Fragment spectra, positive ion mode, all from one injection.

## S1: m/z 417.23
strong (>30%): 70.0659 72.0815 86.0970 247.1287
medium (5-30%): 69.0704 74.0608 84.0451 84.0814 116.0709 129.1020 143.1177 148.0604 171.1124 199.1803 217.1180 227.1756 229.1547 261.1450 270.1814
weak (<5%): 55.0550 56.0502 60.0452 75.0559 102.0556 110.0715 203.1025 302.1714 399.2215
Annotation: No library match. Formula: undetermined. Low-mass fragments fit 116.0709 C5H10NO2+, 86.0970 C5H12N+, 84.0814 C5H10N+, 69.0704 C5H9+. Observed at 1.6 min.

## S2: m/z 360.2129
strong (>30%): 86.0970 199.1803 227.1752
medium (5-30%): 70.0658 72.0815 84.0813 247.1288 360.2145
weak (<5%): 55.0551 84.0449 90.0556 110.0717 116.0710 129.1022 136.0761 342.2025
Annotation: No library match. Formula: undetermined. Low-mass fragments fit 86.0970 C5H12N+, 84.0813 C5H10N+. Observed at 1.7 min.

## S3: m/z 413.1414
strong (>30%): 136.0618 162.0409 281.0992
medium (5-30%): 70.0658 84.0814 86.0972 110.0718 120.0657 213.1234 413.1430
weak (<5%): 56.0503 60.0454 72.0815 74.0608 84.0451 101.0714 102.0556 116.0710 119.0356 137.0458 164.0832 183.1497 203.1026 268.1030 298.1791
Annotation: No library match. Formula: undetermined. Low-mass fragments fit 136.0618 C5H6N5+, 120.0657 C4H10NO3+, 110.0718 C5H8N3+, 84.0814 C5H10N+. Observed at 1.7 min.

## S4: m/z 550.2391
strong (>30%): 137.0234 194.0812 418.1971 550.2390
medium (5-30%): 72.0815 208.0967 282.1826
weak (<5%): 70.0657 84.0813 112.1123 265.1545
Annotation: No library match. Formula: undetermined. Low-mass fragments fit 137.0234 C7H5O3+. Observed at 1.6 min.

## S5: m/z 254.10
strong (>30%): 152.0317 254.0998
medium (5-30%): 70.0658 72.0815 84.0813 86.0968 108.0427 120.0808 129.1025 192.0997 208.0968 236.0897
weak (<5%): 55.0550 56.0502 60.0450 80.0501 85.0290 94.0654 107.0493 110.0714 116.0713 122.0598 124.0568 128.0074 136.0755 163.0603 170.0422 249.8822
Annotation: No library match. Formula: undetermined. Low-mass fragments fit 86.0968 C5H12N+, 84.0813 C5H10N+. Observed at 1.7 min.

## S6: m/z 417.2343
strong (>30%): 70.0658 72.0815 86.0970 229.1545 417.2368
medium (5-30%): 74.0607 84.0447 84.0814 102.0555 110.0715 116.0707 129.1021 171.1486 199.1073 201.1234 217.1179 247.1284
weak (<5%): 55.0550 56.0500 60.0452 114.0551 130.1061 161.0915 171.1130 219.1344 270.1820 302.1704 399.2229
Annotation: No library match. Formula: undetermined. Low-mass fragments fit 116.0707 C5H10NO2+, 110.0715 C5H8N3+, 102.0555 C4H8NO2+, 86.0970 C5H12N+, 84.0814 C5H10N+, 84.0447 C4H6NO+, 74.0607 C3H8NO+. Observed at 1.7 min.

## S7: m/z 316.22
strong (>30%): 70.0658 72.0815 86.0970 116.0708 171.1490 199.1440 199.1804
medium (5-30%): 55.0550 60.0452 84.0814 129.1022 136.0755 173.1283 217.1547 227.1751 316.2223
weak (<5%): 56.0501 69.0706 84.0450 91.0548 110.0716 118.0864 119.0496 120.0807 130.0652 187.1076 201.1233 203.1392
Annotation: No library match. Formula: undetermined. Low-mass fragments fit 116.0708 C5H10NO2+, 86.0970 C5H12N+, 84.0814 C5H10N+. Observed at 1.7 min.

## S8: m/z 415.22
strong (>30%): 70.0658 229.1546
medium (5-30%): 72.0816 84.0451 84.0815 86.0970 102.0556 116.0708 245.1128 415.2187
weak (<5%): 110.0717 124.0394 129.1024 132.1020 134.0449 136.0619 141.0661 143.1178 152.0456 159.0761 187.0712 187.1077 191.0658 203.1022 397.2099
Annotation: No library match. Formula: undetermined. Low-mass fragments fit 116.0708 C5H10NO2+, 102.0556 C4H8NO2+, 86.0970 C5H12N+, 84.0815 C5H10N+, 84.0451 C4H6NO+. Observed at 1.7 min.

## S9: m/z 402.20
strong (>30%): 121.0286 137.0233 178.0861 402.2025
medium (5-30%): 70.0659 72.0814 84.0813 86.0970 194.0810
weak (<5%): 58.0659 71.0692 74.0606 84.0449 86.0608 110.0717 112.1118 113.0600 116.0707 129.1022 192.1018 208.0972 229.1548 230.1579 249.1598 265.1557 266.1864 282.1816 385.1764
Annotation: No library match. Formula: undetermined. Low-mass fragments fit 137.0233 C7H5O3+, 86.0970 C5H12N+, 84.0813 C5H10N+, 72.0814 C4H10N+. Observed at 1.7 min.

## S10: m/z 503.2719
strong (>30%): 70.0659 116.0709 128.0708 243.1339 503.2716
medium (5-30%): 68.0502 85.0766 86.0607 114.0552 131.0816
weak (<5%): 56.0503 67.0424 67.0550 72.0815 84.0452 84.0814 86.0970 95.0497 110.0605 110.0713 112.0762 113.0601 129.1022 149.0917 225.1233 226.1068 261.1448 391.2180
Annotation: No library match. Formula: undetermined. Low-mass fragments fit 131.0816 C5H11N2O2+, 128.0708 C6H10NO2+, 116.0709 C5H10NO2+, 114.0552 C5H8NO2+, 113.0601 C6H9O2+, 86.0970 C5H12N+, 86.0607 C4H8NO+, 85.0766 C4H9N2+. Observed at 1.8 min.

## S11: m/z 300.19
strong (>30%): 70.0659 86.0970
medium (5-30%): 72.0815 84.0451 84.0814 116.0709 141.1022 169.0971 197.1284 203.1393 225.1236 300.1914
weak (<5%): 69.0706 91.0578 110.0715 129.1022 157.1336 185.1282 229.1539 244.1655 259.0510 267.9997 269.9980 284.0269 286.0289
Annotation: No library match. Formula: undetermined. Low-mass fragments fit 169.0971 C8H13N2O2+, 141.1022 C7H13N2O+, 116.0709 C5H10NO2+, 86.0970 C5H12N+, 84.0814 C5H10N+, 84.0451 C4H6NO+. Observed at 1.6 min.

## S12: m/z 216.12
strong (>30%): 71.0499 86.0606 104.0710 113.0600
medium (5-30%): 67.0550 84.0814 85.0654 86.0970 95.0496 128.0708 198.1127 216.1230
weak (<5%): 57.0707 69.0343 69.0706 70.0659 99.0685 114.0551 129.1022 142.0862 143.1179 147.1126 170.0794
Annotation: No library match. Formula: undetermined. Low-mass fragments fit 104.0710 C4H10NO2+, 86.0970 C5H12N+. Observed at 1.7 min.

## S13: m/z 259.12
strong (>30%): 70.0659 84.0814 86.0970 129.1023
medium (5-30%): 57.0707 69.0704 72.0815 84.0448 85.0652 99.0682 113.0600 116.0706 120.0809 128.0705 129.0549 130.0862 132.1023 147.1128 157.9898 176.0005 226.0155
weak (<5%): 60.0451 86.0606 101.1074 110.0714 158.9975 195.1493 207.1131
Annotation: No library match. Formula: undetermined. Low-mass fragments fit 147.1128 C6H15N2O2+, 132.1023 C6H14NO2+, 130.0862 C6H12NO2+, 129.1023 C6H13N2O+, 128.0705 C6H10NO2+, 120.0809 C8H10N+, 116.0706 C5H10NO2+, 113.0600 C6H9O2+, 86.0970 C5H12N+, 85.0652 C5H9O+, 84.0814 C5H10N+, 84.0448 C4H6NO+, 69.0704 C5H9+. Observed at 1.7 min.

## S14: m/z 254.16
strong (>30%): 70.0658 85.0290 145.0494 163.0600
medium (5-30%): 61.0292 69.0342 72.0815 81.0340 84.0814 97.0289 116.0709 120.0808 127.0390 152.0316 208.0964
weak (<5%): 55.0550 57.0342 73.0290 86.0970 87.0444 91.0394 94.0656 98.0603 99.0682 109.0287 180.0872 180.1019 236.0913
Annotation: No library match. Formula: undetermined. Observed at 1.7 min.

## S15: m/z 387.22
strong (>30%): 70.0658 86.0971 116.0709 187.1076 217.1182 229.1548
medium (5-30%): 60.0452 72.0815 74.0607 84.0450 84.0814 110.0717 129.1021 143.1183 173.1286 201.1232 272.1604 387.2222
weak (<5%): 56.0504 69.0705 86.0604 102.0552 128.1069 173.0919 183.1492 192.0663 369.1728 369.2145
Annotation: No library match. Formula: undetermined. Low-mass fragments fit 173.1286 C8H17N2O2+, 143.1183 C7H15N2O+, 129.1021 C6H13N2O+, 116.0709 C5H10NO2+, 110.0717 C5H8N3+, 86.0971 C5H12N+, 84.0814 C5H10N+, 84.0450 C4H6NO+, 74.0607 C3H8NO+. Observed at 1.7 min.

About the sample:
Sample origin: Penicillium viridicatum
MS platform: Q Exactive Plus
Preparation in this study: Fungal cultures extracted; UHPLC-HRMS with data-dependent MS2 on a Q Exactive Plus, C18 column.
Method: UHPLC-HRMS ddMS2 C18 Q Exactive Plus
Title: environmental fungi dataset 01
